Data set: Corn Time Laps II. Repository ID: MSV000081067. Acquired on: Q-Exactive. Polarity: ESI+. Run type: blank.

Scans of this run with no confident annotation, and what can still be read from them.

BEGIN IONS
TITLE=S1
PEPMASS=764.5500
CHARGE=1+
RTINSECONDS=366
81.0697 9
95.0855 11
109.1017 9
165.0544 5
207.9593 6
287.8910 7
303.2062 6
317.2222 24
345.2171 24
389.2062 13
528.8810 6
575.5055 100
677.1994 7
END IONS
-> By mass alone: 109.1017 C8H13+, 95.0855 C7H11+, 81.0697 C6H9+.

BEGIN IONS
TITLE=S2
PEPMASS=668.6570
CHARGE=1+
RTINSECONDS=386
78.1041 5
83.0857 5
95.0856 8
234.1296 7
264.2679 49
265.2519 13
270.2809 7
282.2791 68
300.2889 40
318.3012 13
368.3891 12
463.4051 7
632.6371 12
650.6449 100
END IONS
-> Precursor loses H2O to 650.6449, 2 H2O to 632.6371. Likely the lipid Cer 42:0;O3 (C42H85NO4, [M+H]+). (p = 0.71)

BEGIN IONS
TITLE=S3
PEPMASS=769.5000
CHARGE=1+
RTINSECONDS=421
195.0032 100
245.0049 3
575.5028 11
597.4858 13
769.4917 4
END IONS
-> Likely formula C40H75O10P ([M+Na]+, ion C40H75NaO10P+). Likely class: Glycerophospholipids. (p = 0.72)

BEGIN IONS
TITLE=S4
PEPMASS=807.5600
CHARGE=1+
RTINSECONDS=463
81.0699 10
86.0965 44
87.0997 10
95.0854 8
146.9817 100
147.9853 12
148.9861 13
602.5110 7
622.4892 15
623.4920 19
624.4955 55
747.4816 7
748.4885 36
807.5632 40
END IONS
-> Precursor loses C3H9N to 748.4885. By mass alone: 95.0854 C7H11+, 86.0965 C5H12N+, 81.0699 C6H9+. Possible markers: 86.0965 (leucine or isoleucine immonium).
